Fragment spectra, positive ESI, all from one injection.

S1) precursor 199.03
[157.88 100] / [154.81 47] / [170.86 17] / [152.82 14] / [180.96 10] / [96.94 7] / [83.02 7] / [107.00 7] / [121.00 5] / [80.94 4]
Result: Reads as inorganic or metal-containing ion. Estimated probability 0.65. Retention time: 1.1 min.

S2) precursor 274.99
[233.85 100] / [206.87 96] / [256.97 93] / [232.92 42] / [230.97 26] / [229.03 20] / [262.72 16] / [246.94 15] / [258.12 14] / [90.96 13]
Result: Reads as inorganic or metal-containing ion. Estimated probability 0.65. Retention time: 1.2 min.

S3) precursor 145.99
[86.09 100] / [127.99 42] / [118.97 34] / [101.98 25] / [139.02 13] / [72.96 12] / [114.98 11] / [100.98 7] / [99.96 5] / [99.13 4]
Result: Reads as inorganic or metal-containing ion. Estimated probability 0.65. Retention time: 30.7 min.

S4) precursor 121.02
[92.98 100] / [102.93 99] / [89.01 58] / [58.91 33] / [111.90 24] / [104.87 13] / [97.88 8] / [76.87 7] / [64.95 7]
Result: Reads as inorganic or metal-containing ion. Estimated probability 0.65. Retention time: 3.5 min.

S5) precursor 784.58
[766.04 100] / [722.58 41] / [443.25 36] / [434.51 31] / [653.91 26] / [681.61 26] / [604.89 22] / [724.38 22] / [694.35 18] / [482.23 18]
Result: Best ion formula, uncertain: C44H81NO8P+. The selected precursor is its M+2 isotope peak. Retention time: 25.2 min.

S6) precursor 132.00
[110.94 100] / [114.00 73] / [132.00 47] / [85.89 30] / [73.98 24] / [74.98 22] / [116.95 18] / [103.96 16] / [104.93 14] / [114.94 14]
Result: Reads as inorganic or metal-containing ion. Estimated probability 0.65. Retention time: 26.4 min.

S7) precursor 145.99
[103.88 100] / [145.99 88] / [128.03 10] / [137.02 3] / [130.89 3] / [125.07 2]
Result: Reads as inorganic or metal-containing ion. Estimated probability 0.65. Retention time: 31.9 min.

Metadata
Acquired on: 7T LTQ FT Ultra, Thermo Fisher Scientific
Method: reverse phase LC, positive ESI, FT-ICR
Run type: pooled QC
Title: MetaboLights MTBLS281 - GNPS Sponge exhalent seawater contains a unique chemical profile of dissolved organic matter
